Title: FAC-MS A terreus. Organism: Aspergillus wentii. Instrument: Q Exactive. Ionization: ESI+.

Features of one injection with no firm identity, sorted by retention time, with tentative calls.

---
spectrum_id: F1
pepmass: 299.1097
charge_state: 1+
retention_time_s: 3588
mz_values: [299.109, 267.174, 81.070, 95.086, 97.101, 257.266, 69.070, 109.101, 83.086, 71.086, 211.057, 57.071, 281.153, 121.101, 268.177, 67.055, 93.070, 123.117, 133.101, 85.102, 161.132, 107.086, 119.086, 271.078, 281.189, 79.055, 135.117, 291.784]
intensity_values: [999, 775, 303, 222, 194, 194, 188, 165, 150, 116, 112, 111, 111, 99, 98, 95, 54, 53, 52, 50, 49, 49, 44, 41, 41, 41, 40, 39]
Fragments with one fitting formula: 161.132 C12H17+, 135.117 C10H15+, 133.101 C10H13+, 119.086 C9H11+, 109.101 C8H13+, 107.086 C8H11+, 97.101 C7H13+, 95.086 C7H11+, 93.070 C7H9+, 85.102 C6H13+.

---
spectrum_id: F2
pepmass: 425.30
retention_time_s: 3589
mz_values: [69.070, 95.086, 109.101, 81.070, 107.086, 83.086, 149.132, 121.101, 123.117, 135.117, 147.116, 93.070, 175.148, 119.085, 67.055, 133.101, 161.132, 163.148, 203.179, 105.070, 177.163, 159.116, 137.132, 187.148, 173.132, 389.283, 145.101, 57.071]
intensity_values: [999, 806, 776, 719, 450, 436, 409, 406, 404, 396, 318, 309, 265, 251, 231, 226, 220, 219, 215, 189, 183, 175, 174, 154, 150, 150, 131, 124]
Fragments with one fitting formula: 173.132 C13H17+, 163.148 C12H19+, 161.132 C12H17+, 159.116 C12H15+, 149.132 C11H17+, 147.116 C11H15+, 145.101 C11H13+, 137.132 C10H17+, 135.117 C10H15+, 133.101 C10H13+, 123.117 C9H15+, 119.085 C9H11+, 109.101 C8H13+, 107.086 C8H11+, 105.070 C8H9+, 95.086 C7H11+, 93.070 C7H9+.

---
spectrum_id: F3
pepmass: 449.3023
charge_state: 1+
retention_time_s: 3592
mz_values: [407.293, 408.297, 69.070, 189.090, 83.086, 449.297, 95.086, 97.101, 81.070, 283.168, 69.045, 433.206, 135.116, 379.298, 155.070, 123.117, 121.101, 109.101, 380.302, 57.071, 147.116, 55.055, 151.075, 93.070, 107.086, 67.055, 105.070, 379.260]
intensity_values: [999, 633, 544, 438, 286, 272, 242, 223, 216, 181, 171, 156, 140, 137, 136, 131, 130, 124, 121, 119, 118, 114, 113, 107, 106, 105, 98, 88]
Fragments with one fitting formula: 155.070 C8H11O3+, 147.116 C11H15+, 135.116 C10H15+, 123.117 C9H15+, 109.101 C8H13+, 107.086 C8H11+, 105.070 C8H9+, 97.101 C7H13+, 95.086 C7H11+, 93.070 C7H9+.

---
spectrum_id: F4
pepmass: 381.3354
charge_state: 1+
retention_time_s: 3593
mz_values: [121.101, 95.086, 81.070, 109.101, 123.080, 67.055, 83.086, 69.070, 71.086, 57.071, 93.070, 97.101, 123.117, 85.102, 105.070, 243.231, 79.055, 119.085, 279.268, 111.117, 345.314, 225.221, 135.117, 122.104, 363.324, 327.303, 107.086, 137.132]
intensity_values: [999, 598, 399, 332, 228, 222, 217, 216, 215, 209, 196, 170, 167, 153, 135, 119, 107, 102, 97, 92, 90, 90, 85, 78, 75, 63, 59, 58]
Fragments with one fitting formula: 137.132 C10H17+, 135.117 C10H15+, 123.117 C9H15+, 123.080 C8H11O+, 119.085 C9H11+, 111.117 C8H15+, 109.101 C8H13+, 107.086 C8H11+, 105.070 C8H9+, 97.101 C7H13+, 95.086 C7H11+, 93.070 C7H9+.

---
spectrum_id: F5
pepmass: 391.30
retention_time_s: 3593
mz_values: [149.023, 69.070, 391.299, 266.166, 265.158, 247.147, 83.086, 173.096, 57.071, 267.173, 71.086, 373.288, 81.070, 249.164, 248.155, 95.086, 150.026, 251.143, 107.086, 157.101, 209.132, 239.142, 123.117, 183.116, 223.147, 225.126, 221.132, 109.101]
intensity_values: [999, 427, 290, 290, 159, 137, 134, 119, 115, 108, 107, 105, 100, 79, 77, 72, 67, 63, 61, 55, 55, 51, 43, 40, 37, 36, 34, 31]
Fragments with one fitting formula: 157.101 C12H13+, 107.086 C8H11+, 95.086 C7H11+.

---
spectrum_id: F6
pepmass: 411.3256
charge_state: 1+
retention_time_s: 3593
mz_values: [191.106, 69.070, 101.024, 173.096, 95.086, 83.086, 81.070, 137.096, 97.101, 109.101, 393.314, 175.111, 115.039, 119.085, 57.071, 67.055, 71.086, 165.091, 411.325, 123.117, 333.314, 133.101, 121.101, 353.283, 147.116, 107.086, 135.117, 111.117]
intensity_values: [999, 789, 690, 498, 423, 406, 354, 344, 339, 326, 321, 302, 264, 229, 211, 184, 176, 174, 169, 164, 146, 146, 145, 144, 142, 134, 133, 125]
Fragments with one fitting formula: 147.116 C11H15+, 137.096 C9H13O+, 135.117 C10H15+, 133.101 C10H13+, 123.117 C9H15+, 119.085 C9H11+, 115.039 C5H7O3+, 111.117 C8H15+, 109.101 C8H13+, 107.086 C8H11+, 101.024 C4H5O3+, 97.101 C7H13+, 95.086 C7H11+.

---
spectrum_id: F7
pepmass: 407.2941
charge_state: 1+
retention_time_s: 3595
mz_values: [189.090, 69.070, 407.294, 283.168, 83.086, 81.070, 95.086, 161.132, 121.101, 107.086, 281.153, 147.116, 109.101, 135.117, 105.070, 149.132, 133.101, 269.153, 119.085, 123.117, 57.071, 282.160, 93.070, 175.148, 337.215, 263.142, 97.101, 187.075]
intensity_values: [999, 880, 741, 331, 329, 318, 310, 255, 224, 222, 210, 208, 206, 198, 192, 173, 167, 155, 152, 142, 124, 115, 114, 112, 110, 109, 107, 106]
Fragments with one fitting formula: 161.132 C12H17+, 149.132 C11H17+, 147.116 C11H15+, 135.117 C10H15+, 133.101 C10H13+, 123.117 C9H15+, 119.085 C9H11+, 109.101 C8H13+, 107.086 C8H11+, 105.070 C8H9+, 97.101 C7H13+, 95.086 C7H11+, 93.070 C7H9+.

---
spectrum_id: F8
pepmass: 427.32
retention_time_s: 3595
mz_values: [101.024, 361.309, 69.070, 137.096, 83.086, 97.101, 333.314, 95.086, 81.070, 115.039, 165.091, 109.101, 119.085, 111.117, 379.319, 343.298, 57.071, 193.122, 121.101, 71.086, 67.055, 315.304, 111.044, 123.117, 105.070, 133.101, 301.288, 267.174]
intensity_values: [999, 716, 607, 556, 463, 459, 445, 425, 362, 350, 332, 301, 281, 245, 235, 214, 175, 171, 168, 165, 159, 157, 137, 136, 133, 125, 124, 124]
Fragments with one fitting formula: 137.096 C9H13O+, 133.101 C10H13+, 123.117 C9H15+, 119.085 C9H11+, 115.039 C5H7O3+, 111.117 C8H15+, 111.044 C6H7O2+, 109.101 C8H13+, 105.070 C8H9+, 101.024 C4H5O3+, 97.101 C7H13+, 95.086 C7H11+.

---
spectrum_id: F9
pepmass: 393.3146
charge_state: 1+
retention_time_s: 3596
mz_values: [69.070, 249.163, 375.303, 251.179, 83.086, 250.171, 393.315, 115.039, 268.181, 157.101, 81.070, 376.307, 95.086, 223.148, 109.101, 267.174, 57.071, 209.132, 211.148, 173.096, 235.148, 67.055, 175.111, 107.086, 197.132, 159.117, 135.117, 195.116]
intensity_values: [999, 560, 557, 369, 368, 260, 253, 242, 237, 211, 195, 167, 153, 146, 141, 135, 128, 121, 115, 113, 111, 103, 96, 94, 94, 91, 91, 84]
Fragments with one fitting formula: 159.117 C12H15+, 157.101 C12H13+, 135.117 C10H15+, 115.039 C5H7O3+, 109.101 C8H13+, 107.086 C8H11+, 95.086 C7H11+.

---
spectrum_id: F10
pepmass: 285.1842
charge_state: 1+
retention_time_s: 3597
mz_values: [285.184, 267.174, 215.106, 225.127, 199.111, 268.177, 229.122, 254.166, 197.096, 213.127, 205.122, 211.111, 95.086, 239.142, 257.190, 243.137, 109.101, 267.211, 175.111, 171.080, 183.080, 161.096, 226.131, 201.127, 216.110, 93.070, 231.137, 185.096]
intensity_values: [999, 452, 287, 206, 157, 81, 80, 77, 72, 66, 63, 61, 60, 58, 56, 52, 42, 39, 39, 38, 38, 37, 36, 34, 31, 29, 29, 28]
Fragments with one fitting formula: 161.096 C11H13O+, 109.101 C8H13+, 95.086 C7H11+, 93.070 C7H9+.

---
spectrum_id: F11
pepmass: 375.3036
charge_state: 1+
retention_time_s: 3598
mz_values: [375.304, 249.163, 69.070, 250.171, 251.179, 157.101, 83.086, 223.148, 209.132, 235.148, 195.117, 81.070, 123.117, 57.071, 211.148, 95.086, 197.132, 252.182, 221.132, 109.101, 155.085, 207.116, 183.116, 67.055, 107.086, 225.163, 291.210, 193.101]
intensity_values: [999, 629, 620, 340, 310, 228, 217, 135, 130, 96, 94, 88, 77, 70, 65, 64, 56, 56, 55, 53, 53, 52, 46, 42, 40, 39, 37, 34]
Fragments with one fitting formula: 157.101 C12H13+, 155.085 C12H11+, 123.117 C9H15+, 109.101 C8H13+, 107.086 C8H11+, 95.086 C7H11+.

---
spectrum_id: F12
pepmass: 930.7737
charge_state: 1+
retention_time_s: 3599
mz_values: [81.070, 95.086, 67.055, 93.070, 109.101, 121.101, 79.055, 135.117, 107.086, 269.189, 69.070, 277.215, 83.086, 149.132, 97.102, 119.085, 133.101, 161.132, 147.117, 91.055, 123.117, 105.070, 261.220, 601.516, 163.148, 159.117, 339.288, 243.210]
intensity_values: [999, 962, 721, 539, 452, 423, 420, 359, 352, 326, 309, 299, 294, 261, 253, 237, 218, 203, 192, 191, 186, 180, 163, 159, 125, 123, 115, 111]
Fragments with one fitting formula: 163.148 C12H19+, 161.132 C12H17+, 159.117 C12H15+, 149.132 C11H17+, 147.117 C11H15+, 135.117 C10H15+, 133.101 C10H13+, 123.117 C9H15+, 119.085 C9H11+, 109.101 C8H13+, 107.086 C8H11+, 105.070 C8H9+, 97.102 C7H13+, 95.086 C7H11+, 91.055 C7H7+.

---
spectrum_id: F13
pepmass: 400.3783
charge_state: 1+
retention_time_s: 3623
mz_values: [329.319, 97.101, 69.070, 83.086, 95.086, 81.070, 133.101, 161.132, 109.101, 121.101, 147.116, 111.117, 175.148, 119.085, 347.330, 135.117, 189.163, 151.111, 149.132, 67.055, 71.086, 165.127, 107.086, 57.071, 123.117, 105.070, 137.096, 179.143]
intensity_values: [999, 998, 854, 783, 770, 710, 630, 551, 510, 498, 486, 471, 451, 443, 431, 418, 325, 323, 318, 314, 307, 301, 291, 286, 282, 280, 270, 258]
Fragments with one fitting formula: 165.127 C11H17O+, 161.132 C12H17+, 151.111 C10H15O+, 149.132 C11H17+, 147.116 C11H15+, 137.096 C9H13O+, 135.117 C10H15+, 133.101 C10H13+, 123.117 C9H15+, 119.085 C9H11+, 111.117 C8H15+, 109.101 C8H13+, 107.086 C8H11+, 105.070 C8H9+, 97.101 C7H13+, 95.086 C7H11+.

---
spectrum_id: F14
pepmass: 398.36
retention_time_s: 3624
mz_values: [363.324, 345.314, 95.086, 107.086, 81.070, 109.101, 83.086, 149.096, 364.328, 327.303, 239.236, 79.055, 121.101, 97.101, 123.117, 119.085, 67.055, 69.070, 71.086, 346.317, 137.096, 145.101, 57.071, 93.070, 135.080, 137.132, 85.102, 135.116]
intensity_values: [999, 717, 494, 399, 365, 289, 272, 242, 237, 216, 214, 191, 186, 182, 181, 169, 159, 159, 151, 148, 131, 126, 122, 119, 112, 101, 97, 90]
Fragments with one fitting formula: 149.096 C10H13O+, 145.101 C11H13+, 137.132 C10H17+, 137.096 C9H13O+, 135.116 C10H15+, 135.080 C9H11O+, 123.117 C9H15+, 119.085 C9H11+, 109.101 C8H13+, 107.086 C8H11+, 97.101 C7H13+, 95.086 C7H11+, 93.070 C7H9+.

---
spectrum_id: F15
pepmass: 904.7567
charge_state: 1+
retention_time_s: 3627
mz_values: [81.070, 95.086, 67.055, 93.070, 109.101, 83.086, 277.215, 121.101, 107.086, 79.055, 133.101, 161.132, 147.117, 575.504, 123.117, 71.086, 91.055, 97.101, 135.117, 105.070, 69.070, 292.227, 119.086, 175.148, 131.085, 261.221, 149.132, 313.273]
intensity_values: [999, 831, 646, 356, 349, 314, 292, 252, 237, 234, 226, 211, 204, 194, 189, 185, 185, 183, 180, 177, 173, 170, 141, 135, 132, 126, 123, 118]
Fragments with one fitting formula: 161.132 C12H17+, 149.132 C11H17+, 147.117 C11H15+, 135.117 C10H15+, 133.101 C10H13+, 131.085 C10H11+, 123.117 C9H15+, 119.086 C9H11+, 109.101 C8H13+, 107.086 C8H11+, 105.070 C8H9+, 97.101 C7H13+, 95.086 C7H11+, 93.070 C7H9+.

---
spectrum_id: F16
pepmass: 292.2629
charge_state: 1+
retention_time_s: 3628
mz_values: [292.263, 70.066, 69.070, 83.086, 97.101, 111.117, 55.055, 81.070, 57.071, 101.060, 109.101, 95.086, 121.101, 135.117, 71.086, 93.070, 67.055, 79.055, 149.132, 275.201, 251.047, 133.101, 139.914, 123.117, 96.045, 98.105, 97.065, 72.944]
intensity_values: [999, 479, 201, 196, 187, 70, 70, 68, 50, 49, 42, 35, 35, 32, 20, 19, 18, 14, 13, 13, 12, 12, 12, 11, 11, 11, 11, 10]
Fragments with one fitting formula: 135.117 C10H15+, 111.117 C8H15+, 109.101 C8H13+, 97.101 C7H13+, 95.086 C7H11+.

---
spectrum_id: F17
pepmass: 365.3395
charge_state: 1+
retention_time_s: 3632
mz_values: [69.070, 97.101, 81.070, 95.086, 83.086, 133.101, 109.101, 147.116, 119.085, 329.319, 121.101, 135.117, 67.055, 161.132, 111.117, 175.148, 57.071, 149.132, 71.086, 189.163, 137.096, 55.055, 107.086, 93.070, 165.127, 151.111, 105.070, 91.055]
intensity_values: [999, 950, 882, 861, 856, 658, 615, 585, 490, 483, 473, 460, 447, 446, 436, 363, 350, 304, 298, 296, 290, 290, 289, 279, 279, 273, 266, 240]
Fragments with one fitting formula: 165.127 C11H17O+, 161.132 C12H17+, 151.111 C10H15O+, 149.132 C11H17+, 147.116 C11H15+, 137.096 C9H13O+, 135.117 C10H15+, 133.101 C10H13+, 119.085 C9H11+, 111.117 C8H15+, 109.101 C8H13+, 107.086 C8H11+, 105.070 C8H9+, 97.101 C7H13+, 95.086 C7H11+, 93.070 C7H9+, 91.055 C7H7+.

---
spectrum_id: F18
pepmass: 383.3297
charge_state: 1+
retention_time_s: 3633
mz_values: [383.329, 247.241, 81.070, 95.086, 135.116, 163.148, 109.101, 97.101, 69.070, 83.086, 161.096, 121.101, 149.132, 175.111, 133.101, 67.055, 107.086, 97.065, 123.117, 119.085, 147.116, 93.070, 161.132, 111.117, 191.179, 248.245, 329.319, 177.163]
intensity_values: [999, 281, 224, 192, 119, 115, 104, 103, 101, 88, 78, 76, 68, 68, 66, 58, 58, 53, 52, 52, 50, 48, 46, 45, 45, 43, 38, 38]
Fragments with one fitting formula: 163.148 C12H19+, 161.132 C12H17+, 161.096 C11H13O+, 149.132 C11H17+, 147.116 C11H15+, 135.116 C10H15+, 133.101 C10H13+, 123.117 C9H15+, 119.085 C9H11+, 111.117 C8H15+, 109.101 C8H13+, 107.086 C8H11+, 97.101 C7H13+, 97.065 C6H9O+, 95.086 C7H11+, 93.070 C7H9+, 83.086 C6H11+.

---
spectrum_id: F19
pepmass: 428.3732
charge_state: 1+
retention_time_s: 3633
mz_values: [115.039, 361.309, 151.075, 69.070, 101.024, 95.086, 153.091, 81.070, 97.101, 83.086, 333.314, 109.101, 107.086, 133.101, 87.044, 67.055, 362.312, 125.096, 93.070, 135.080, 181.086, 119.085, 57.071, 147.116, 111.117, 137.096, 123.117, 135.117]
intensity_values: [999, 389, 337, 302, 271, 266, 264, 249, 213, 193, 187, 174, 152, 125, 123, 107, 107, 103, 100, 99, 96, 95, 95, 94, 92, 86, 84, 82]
Fragments with one fitting formula: 147.116 C11H15+, 137.096 C9H13O+, 135.117 C10H15+, 135.080 C9H11O+, 133.101 C10H13+, 125.096 C8H13O+, 123.117 C9H15+, 119.085 C9H11+, 115.039 C5H7O3+, 111.117 C8H15+, 109.101 C8H13+, 107.086 C8H11+, 101.024 C4H5O3+, 97.101 C7H13+, 95.086 C7H11+, 93.070 C7H9+.
